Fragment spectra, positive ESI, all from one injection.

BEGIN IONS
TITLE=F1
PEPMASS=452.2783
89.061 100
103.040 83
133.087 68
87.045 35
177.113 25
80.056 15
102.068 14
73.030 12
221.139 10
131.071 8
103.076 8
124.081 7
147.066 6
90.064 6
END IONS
Small ions: 131.071 C6H11O3+, 103.076 C5H11O2+, 103.040 C4H7O3+, 89.061 C4H9O2+, 87.045 C4H7O2+. Candidate ion formulas, none certain: C21H43NO7P+ 0.11. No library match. Eluted at 5.2 min.

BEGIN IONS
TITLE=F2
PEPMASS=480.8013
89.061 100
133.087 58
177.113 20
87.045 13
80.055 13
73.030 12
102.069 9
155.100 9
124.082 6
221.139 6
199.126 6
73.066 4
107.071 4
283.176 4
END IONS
Small ions: 89.061 C4H9O2+, 87.045 C4H7O2+. No confident formula. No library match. Eluted at 5.3 min.

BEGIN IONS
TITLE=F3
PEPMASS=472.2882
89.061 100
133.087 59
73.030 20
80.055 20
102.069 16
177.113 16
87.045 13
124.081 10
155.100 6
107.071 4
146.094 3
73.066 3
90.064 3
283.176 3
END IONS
Small ions: 89.061 C4H9O2+, 87.045 C4H7O2+. No confident formula. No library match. Eluted at 5.3 min.

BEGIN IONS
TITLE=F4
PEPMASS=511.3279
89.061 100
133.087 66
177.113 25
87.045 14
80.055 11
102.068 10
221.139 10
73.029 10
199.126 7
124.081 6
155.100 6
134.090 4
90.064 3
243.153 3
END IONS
Small ions: 89.061 C4H9O2+, 87.045 C4H7O2+, 73.029 C3H5O2+. Candidate ion formulas, none certain: C28H47O8+ 0.15. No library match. Eluted at 5.3 min.

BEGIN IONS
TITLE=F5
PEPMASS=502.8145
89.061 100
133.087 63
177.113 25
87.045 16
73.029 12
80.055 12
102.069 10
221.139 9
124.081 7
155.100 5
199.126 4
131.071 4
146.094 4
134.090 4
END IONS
Small ions: 89.061 C4H9O2+, 87.045 C4H7O2+, 73.029 C3H5O2+. No confident formula. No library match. Eluted at 5.3 min.

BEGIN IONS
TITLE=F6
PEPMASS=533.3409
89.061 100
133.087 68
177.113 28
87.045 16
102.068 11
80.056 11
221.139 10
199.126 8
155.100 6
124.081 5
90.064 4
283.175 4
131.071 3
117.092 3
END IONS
Small ions: 89.061 C4H9O2+, 87.045 C4H7O2+. No confident formula. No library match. Eluted at 5.4 min.

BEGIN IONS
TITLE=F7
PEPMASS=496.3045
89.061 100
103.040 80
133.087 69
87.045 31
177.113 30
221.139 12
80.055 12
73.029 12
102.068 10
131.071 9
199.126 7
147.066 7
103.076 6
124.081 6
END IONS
Small ions: 131.071 C6H11O3+, 103.076 C5H11O2+, 103.040 C4H7O3+, 89.061 C4H9O2+, 87.045 C4H7O2+, 73.029 C3H5O2+. Candidate ion formulas, none certain: C23H47NO8P+ 0.25. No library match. Eluted at 5.4 min.

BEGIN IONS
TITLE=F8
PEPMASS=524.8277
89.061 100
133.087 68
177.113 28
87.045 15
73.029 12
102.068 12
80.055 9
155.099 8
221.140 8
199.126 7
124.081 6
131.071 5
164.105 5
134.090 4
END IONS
Small ions: 89.061 C4H9O2+, 87.045 C4H7O2+, 73.029 C3H5O2+. No confident formula. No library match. Eluted at 5.4 min.

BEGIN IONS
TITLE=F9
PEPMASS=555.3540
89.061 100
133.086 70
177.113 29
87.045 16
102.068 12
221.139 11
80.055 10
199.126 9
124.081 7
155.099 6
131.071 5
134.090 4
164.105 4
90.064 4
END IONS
Small ions: 89.061 C4H9O2+, 87.045 C4H7O2+. No confident formula. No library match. Eluted at 5.4 min.

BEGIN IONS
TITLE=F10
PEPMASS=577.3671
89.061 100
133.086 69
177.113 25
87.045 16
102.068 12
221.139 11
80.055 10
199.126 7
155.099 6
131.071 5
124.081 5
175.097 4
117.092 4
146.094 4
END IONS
Small ions: 131.071 C6H11O3+, 89.061 C4H9O2+, 87.045 C4H7O2+. No confident formula. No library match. Eluted at 5.5 min.

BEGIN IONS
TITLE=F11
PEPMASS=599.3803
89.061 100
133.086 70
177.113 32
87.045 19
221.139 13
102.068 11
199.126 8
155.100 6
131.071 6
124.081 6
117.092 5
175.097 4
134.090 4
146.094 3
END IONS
Small ions: 131.071 C6H11O3+, 117.092 C6H13O2+, 89.061 C4H9O2+, 87.045 C4H7O2+. No confident formula. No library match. Eluted at 5.5 min.

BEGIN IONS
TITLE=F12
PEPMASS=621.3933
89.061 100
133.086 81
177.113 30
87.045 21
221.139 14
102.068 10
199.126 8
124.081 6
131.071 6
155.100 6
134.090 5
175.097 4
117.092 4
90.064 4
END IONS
Small ions: 131.071 C6H11O3+, 89.061 C4H9O2+, 87.045 C4H7O2+. No confident formula. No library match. Eluted at 5.6 min.

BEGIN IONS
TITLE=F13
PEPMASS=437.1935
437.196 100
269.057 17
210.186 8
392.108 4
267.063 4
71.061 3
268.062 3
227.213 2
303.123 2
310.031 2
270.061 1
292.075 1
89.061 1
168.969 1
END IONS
Small ions: 89.061 C4H9O2+, 71.061 C3H7N2+. No confident formula. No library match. Eluted at 9.6 min.

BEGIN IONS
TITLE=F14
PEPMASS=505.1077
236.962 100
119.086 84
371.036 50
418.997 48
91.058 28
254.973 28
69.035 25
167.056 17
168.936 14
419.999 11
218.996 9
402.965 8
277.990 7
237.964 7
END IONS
Small ions: 119.086 C9H11+. No confident formula. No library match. Eluted at 10.0 min.

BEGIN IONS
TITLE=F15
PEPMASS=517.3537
89.061 100
133.087 79
121.066 43 C8H9O+
177.113 28
87.045 27 C4H7O2+
233.191 22 C16H25O+
277.217 19 C18H29O2+
165.092 19 C10H13O2+
119.086 11 C9H11+
147.081 11 C10H11O+
471.134 10
221.139 10
431.158 9
131.071 8 C6H11O3+
END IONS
Likely formula C31H48O6 ([M+H]+, ion C31H49O6+). Eluted at 10.0 min.

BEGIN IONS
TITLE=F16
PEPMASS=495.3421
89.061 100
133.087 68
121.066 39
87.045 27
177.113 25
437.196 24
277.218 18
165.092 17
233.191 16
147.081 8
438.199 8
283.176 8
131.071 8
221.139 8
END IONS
Small ions: 131.071 C6H11O3+, 121.066 C8H9O+, 89.061 C4H9O2+, 87.045 C4H7O2+. Candidate ion formulas, none certain: C27H47N2O6+ 0.33. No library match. Eluted at 10.0 min.

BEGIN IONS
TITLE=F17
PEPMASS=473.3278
89.061 100
133.087 63
121.066 48 C8H9O+
177.113 25
165.092 24 C10H13O2+
87.045 22 C4H7O2+
277.217 14 C18H29O2+
233.191 13 C16H25O+
147.081 8 C10H11O+
131.071 7 C6H11O3+
209.117 7
221.139 7
73.030 5 C3H5O2+
93.071 5 C7H9+
END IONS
Likely formula C29H44O5 ([M+H]+, ion C29H45O5+). Eluted at 10.0 min.

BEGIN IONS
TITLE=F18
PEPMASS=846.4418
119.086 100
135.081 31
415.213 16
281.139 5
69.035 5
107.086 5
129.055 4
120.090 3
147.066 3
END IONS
Small ions: 135.081 C9H11O+, 119.086 C9H11+. No confident formula. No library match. Eluted at 10.1 min.

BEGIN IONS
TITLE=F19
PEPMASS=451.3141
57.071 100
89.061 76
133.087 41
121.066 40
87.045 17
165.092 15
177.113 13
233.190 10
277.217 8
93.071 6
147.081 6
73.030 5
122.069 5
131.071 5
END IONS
Small ions: 121.066 C8H9O+, 93.071 C7H9+, 89.061 C4H9O2+, 87.045 C4H7O2+. No confident formula. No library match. Eluted at 10.1 min.

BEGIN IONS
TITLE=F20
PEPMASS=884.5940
89.061 100 C4H9O2+
133.087 62
87.045 35 C4H7O2+
233.191 29 C16H25O+
277.217 28 C18H29O2+
177.113 18
147.081 14 C10H11O+
121.066 13 C8H9O+
131.071 9 C6H11O3+
884.599 8 precursor
165.092 6 C10H13O2+
321.244 6 C20H33O3+
175.097 6 C8H15O4+
149.097 5 C10H13O+
END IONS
Tentatively CC(C)(C)CC(C)(C)c1ccc(OCCOCCOCCOCCOCCOCCOCCOCCOCCOCCOCCOCCOCCOCCOCCO)cc1 (C44H82O16, [M+NH4]+). Eluted at 10.1 min.
Structure candidates for C44H82O16 [M+NH4]+, most likely first: CC(C)(C)CC(C)(C)c1ccc(OCCOCCOCCOCCOCCOCCOCCOCCOCCOCCOCCOCCOCCOCCOCCO)cc1: 0.56; other: 0.44

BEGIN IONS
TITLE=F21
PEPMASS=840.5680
89.061 100 C4H9O2+
133.087 65
277.217 34 C18H29O2+
87.045 29 C4H7O2+
233.191 29 C16H25O+
177.113 20
121.066 16 C8H9O+
147.081 13 C10H11O+
131.071 11 C6H11O3+
165.092 9 C10H13O2+
840.575 8 precursor
149.097 6 C10H13O+
175.098 6 C8H15O4+
321.245 5 C20H33O3+
END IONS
Likely formula C42H78O15 ([M+NH4]+, ion C42H82NO15+). Eluted at 10.1 min.
Structure candidates for C42H78O15 [M+NH4]+, most likely first: Triton X-100.14, CC(C)(C)CC(C)(C)c1ccc(OCCOCCOCCOCCOCCOCCOCCOCCOCCOCCOCCOCCOCCOCCO)cc1: 0.30; CCCCCCCCc1ccc(OCCOCCOCCOCCOCCOCCOCCOCCOCCOCCOCCOCCOCCOCCO)cc1: 0.15; other: 0.55

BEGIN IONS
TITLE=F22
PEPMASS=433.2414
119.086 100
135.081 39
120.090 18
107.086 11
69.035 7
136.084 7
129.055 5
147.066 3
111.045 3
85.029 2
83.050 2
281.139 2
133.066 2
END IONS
Small ions: 135.081 C9H11O+, 119.086 C9H11+, 107.086 C8H11+. No confident formula. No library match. Eluted at 10.2 min.

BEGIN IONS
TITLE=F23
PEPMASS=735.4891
89.061 100 C4H9O2+
133.087 57
57.071 52 C4H9+
277.217 31 C18H29O2+
87.045 30 C4H7O2+
233.191 24 C16H25O+
121.065 16 C8H9O+
177.113 13
147.081 12 C10H11O+
131.071 9 C6H11O3+
165.091 7 C10H13O2+
175.097 6 C8H15O4+
107.071 5 C4H11O3+
149.097 4 C10H13O+
END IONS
Tentatively CC(C)(C)CC(C)(C)c1ccc(OCCOCCOCCOCCOCCOCCOCCOCCOCCOCCOCCOCCO)cc1 (C38H70O13, [M+H]+). Likely class: Benzene and substituted derivatives. Eluted at 10.3 min.
Structure candidates for C38H70O13 [M+H]+, most likely first: CC(C)(C)CC(C)(C)c1ccc(OCCOCCOCCOCCOCCOCCOCCOCCOCCOCCOCCOCCO)cc1: 0.52; CCCCCCCCc1ccc(OCCOCCOCCOCCOCCOCCOCCOCCOCCOCCOCCOCCO)cc1: 0.06; other: 0.42

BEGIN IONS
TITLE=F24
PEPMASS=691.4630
89.061 100 C4H9O2+
57.071 61 C4H9+
133.087 56
87.045 31 C4H7O2+
277.218 31 C18H29O2+
233.191 26 C16H25O+
121.066 22 C8H9O+
147.081 15 C10H11O+
177.113 12
165.092 9 C10H13O2+
131.071 7 C6H11O3+
149.097 6 C10H13O+
73.066 4
135.081 4
END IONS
Tentatively Octoxynol-11, CC(C)(C)CC(C)(C)c1ccc(OCCOCCOCCOCCOCCOCCOCCOCCOCCOCCOCCO)cc1 (C36H66O12, [M+H]+). Likely class: Benzene and substituted derivatives. Eluted at 10.3 min.
Structure candidates for C36H66O12 [M+H]+, most likely first: Octoxynol-11, CC(C)(C)CC(C)(C)c1ccc(OCCOCCOCCOCCOCCOCCOCCOCCOCCOCCOCCO)cc1: 0.53; CCCCCCCCc1ccc(OCCOCCOCCOCCOCCOCCOCCOCCOCCOCCOCCO)cc1: 0.05; other: 0.42

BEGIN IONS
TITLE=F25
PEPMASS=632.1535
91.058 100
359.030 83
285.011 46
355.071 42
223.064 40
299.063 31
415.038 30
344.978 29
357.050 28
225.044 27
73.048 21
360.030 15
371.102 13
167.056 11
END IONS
Likely siloxane background ion. Eluted at 10.4 min.

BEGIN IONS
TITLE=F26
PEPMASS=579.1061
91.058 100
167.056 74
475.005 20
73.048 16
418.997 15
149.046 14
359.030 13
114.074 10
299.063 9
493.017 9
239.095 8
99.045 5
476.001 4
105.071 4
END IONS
Likely siloxane background ion. Eluted at 10.4 min.

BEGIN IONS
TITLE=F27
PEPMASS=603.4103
177.128 100 C12H17O+
89.061 80 C4H9O2+
57.071 50 C4H9+
263.165 49 C16H23O3+
207.103 47 C12H15O3+
87.045 45 C4H7O2+
133.087 42
121.066 38 C8H9O+
233.191 25 C16H25O+
277.217 24 C18H29O2+
163.076 15 C10H11O2+
165.092 11 C10H13O2+
219.139 11 C14H19O2+
147.081 8 C10H11O+
END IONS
Best ion formula, uncertain: C32H59O10+. This ion alone may not settle the call. Eluted at 10.5 min.

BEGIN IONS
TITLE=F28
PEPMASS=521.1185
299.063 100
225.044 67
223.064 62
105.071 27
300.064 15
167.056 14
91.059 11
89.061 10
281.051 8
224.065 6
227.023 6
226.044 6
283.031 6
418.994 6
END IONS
Likely siloxane background ion. Eluted at 10.6 min.

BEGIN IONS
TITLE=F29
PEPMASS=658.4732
227.201 100 C14H27O2+
89.061 16 C4H9O2+
133.087 10
228.205 7
177.113 3
END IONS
[M+NH4]+ of C32H64O12; a weak lead is CCCCCCCCCCCC(=O)OCCOCCOCCOCCOCCOCCOCCOCCOCCOCCO or something close to it. Likely class: Fatty Acyls. Eluted at 10.6 min.
Structure candidates for C32H64O12 [M+NH4]+, most likely first: CCCCCCCCCCCC(=O)OCCOCCOCCOCCOCCOCCOCCOCCOCCOCCO: 0.69; other: 0.31

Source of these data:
Sample: method: laboratory 12; run type: blank
Study: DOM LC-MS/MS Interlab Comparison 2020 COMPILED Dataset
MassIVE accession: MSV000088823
